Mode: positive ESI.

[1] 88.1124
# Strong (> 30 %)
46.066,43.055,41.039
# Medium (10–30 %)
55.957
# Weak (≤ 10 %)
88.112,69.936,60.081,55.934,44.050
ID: Likely formula C5H13N ([M+H]+, ion C5H14N+).
Candidates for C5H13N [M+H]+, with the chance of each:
- N-ethylpropan-1-amine, CCCNCC 16%
- N,N-dimethylpropan-1-amine, CCCN(C)C 8%
- N-ethylpropan-2-amine, CCNC(C)C 4%
- methanidyl-methyl-propan-2-ylazanium, [CH2-][NH+](C)C(C)C 3%
- none of these 69%
Annotated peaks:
- 41.039 = C3H5+ (loss of C2H9N)
- 43.055 = C3H7+ (loss of C2H7N)
- 44.050 = C2H6N+ (loss of C3H8)
- 46.066 = C2H8N+ (loss of C3H6)
- 60.081 = C3H10N+ (loss of C2H4)
- 88.112 = C5H14N+ (precursor)

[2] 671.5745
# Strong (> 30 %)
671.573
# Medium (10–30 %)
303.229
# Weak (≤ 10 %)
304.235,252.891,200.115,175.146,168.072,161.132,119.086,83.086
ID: A weak lead: CE 18:2, C45H76O2, [M+Na]+.
Annotated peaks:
- 83.086 = C6H11+
- 119.086 = C9H11+
- 303.229 = C18H32NaO2+
- 671.573 = C45H76NaO2+ (precursor)

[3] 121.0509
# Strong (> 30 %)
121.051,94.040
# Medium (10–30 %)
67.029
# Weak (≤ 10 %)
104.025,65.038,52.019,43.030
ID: Likely Purine, c1ncc2nc[nH]c2n1 (C5H4N4, [M+H]+).
Candidates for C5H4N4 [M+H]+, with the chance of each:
- Purine, c1ncc2nc[nH]c2n1 86%
- none of these 14%
Annotated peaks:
- 52.019 = C3H2N+ (loss of C2H3N3)
- 67.029 = C3H3N2+ (loss of C2H2N2)
- 94.040 = C4H4N3+ (loss of HCN)
- 121.051 = C5H5N4+ (precursor)

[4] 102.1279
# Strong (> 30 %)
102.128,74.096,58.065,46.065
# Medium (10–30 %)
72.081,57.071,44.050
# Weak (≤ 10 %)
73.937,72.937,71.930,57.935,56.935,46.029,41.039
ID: Likely Triethylamine, CCN(CC)CC (C6H15N, [M+H]+).
Candidates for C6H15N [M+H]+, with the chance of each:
- Triethylamine, CCN(CC)CC 80%
- none of these 20%
Annotated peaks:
- 41.039 = C3H5+ (loss of C3H11N)
- 44.050 = C2H6N+ (loss of C4H10)
- 46.065 = C2H8N+ (loss of C4H8)
- 57.071 = C4H9+ (loss of C2H7N)
- 58.065 = C3H8N+ (loss of C3H8)
- 72.081 = C4H10N+ (loss of C2H6)
- 74.096 = C4H12N+ (loss of C2H4)
- 102.128 = C6H16N+ (precursor)

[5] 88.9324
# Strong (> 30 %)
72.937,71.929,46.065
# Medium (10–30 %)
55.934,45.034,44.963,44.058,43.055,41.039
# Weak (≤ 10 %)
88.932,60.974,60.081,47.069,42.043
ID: Likely iron adduct ion: FeHO2+.

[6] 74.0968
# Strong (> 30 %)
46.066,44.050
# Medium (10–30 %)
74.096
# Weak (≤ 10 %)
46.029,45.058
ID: Ion formula C4H12N+; adduct and structure open. May be an in-source fragment.
Annotated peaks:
- 44.050 = C2H6N+ (loss of C2H6)
- 46.066 = C2H8N+ (loss of C2H4)
- 74.096 = C4H12N+ (precursor)

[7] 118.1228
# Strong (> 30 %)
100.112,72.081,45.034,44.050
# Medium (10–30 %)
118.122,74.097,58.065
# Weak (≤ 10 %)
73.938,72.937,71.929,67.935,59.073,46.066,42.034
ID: Likely N,N-Diethylethanolamine, CCN(CC)CCO (C6H15NO, [M+H]+).
Candidates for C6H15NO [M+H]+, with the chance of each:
- N,N-Diethylethanolamine, CCN(CC)CCO 76%
- none of these 24%
Annotated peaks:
- 44.050 = C2H6N+ (loss of C4H10O)
- 45.034 = C2H5O+ (loss of C4H11N)
- 46.066 = C2H8N+ (loss of C4H8O)
- 58.065 = C3H8N+ (loss of C3H8O)
- 72.081 = C4H10N+ (loss of C2H6O)
- 74.097 = C4H12N+ (loss of C2H4O)
- 100.112 = C6H14N+ (loss of H2O)
- 118.122 = C6H16NO+ (precursor)

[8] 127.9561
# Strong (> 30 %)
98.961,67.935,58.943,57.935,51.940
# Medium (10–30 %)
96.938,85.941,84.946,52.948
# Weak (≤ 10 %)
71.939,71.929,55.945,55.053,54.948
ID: Reads as inorganic or metal-containing ion.

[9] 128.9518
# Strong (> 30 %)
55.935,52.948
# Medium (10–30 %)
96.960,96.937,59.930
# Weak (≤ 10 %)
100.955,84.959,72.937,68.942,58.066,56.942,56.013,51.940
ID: Reads as inorganic or metal-containing ion.

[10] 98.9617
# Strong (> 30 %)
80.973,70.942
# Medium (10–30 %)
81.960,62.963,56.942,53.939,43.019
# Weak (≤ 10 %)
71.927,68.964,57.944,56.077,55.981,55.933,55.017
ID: Reads as inorganic or metal-containing ion.

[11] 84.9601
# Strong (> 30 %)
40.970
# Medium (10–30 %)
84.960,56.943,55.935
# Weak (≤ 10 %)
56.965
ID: Reads as inorganic or metal-containing ion.

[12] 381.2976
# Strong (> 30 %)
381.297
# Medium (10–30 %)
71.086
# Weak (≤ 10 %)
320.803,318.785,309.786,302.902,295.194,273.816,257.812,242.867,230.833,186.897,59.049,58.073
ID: Ion formula probably C21H42NaO4+. This spectrum alone may not be enough to confirm it.

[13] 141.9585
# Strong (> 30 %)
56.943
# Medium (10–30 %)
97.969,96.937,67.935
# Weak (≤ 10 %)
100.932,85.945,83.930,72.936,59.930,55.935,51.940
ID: Reads as inorganic or metal-containing ion.

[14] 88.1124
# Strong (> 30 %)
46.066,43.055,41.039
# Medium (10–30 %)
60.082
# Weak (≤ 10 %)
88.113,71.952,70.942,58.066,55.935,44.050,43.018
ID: Likely formula C5H13N ([M+H]+, ion C5H14N+).
Candidates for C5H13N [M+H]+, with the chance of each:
- N-ethylpropan-1-amine, CCCNCC 16%
- N,N-dimethylpropan-1-amine, CCCN(C)C 8%
- N-ethylpropan-2-amine, CCNC(C)C 4%
- methanidyl-methyl-propan-2-ylazanium, [CH2-][NH+](C)C(C)C 3%
- none of these 69%
Annotated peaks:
- 41.039 = C3H5+ (loss of C2H9N)
- 43.055 = C3H7+ (loss of C2H7N)
- 44.050 = C2H6N+ (loss of C3H8)
- 46.066 = C2H8N+ (loss of C3H6)
- 60.082 = C3H10N+ (loss of C2H4)
- 88.113 = C5H14N+ (precursor)

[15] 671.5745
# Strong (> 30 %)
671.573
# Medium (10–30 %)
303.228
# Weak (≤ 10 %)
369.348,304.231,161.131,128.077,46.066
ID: A weak lead: CE 18:2, C45H76O2, [M+Na]+.
Annotated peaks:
- 303.228 = C18H32NaO2+
- 671.573 = C45H76NaO2+ (precursor)

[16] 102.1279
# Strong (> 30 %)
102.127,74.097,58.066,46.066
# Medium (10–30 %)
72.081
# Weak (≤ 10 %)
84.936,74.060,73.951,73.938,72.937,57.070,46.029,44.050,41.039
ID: Likely Triethylamine, CCN(CC)CC (C6H15N, [M+H]+).
Candidates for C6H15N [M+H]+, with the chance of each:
- Triethylamine, CCN(CC)CC 80%
- none of these 20%
Annotated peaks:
- 41.039 = C3H5+ (loss of C3H11N)
- 44.050 = C2H6N+ (loss of C4H10)
- 46.066 = C2H8N+ (loss of C4H8)
- 57.070 = C4H9+ (loss of C2H7N)
- 58.066 = C3H8N+ (loss of C3H8)
- 72.081 = C4H10N+ (loss of C2H6)
- 74.097 = C4H12N+ (loss of C2H4)
- 102.127 = C6H16N+ (precursor)

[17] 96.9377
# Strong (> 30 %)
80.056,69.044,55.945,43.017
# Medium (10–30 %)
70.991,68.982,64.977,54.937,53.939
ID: Reads as inorganic or metal-containing ion.

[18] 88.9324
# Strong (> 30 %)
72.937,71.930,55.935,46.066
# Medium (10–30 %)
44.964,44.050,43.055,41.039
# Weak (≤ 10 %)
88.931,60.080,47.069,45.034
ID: Likely iron adduct ion: FeHO2+.

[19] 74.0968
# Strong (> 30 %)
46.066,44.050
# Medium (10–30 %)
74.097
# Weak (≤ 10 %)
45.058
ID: Ion formula C4H12N+; adduct and structure open. May be an in-source fragment.
Annotated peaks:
- 44.050 = C2H6N+ (loss of C2H6)
- 46.066 = C2H8N+ (loss of C2H4)
- 74.097 = C4H12N+ (precursor)

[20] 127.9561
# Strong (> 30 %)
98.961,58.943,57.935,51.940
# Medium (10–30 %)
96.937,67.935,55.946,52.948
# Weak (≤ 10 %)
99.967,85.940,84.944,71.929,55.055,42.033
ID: Reads as inorganic or metal-containing ion.

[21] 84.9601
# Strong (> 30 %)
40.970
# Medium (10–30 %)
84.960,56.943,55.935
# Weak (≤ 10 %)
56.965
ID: Reads as inorganic or metal-containing ion.

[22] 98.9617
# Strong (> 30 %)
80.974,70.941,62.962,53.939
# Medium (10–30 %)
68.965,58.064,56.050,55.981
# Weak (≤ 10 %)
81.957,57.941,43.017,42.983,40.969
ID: Reads as inorganic or metal-containing ion.

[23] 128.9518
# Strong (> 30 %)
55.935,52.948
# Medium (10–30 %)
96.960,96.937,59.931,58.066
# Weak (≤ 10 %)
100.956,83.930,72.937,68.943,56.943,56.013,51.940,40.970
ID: Reads as inorganic or metal-containing ion.

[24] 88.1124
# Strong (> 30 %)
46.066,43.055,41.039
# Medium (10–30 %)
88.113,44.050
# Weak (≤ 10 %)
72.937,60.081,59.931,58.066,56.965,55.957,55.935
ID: Likely formula C5H13N ([M+H]+, ion C5H14N+).
Candidates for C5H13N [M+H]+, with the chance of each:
- N-ethylpropan-1-amine, CCCNCC 16%
- N,N-dimethylpropan-1-amine, CCCN(C)C 8%
- N-ethylpropan-2-amine, CCNC(C)C 4%
- methanidyl-methyl-propan-2-ylazanium, [CH2-][NH+](C)C(C)C 3%
- none of these 69%
Annotated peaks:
- 41.039 = C3H5+ (loss of C2H9N)
- 43.055 = C3H7+ (loss of C2H7N)
- 44.050 = C2H6N+ (loss of C3H8)
- 46.066 = C2H8N+ (loss of C3H6)
- 60.081 = C3H10N+ (loss of C2H4)
- 88.113 = C5H14N+ (precursor)

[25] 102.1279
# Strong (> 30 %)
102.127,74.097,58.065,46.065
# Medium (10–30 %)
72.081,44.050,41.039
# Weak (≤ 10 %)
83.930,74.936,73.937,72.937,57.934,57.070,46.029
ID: Likely Triethylamine, CCN(CC)CC (C6H15N, [M+H]+).
Candidates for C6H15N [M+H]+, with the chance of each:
- Triethylamine, CCN(CC)CC 80%
- none of these 20%
Annotated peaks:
- 41.039 = C3H5+ (loss of C3H11N)
- 44.050 = C2H6N+ (loss of C4H10)
- 46.065 = C2H8N+ (loss of C4H8)
- 57.070 = C4H9+ (loss of C2H7N)
- 58.065 = C3H8N+ (loss of C3H8)
- 72.081 = C4H10N+ (loss of C2H6)
- 74.097 = C4H12N+ (loss of C2H4)
- 102.127 = C6H16N+ (precursor)

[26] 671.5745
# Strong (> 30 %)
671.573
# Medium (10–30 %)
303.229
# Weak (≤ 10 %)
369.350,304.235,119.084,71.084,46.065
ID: A weak lead: CE 18:2, C45H76O2, [M+Na]+.
Annotated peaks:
- 303.229 = C18H32NaO2+
- 671.573 = C45H76NaO2+ (precursor)

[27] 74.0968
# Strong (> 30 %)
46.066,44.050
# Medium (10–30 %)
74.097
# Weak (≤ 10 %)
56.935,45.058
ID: Ion formula C4H12N+; adduct and structure open. May be an in-source fragment.
Annotated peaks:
- 44.050 = C2H6N+ (loss of C2H6)
- 46.066 = C2H8N+ (loss of C2H4)
- 74.097 = C4H12N+ (precursor)

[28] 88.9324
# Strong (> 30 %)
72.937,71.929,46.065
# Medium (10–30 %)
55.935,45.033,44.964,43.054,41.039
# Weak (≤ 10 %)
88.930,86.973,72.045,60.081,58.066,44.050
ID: Likely iron adduct ion: FeHO2+.

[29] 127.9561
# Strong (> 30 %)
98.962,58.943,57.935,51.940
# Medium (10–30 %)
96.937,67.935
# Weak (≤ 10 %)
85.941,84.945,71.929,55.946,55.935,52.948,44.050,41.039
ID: Reads as inorganic or metal-containing ion.

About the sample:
Source: Homo sapiens
Instrument: 6545 Q-TOF LC/MS
Study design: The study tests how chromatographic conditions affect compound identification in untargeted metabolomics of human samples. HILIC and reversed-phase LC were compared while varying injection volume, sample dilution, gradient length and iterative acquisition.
Sample metadata: dose: 20 uL injection
Title: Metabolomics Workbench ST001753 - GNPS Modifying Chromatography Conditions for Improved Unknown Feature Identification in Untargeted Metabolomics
Keywords: GNPS
Accession: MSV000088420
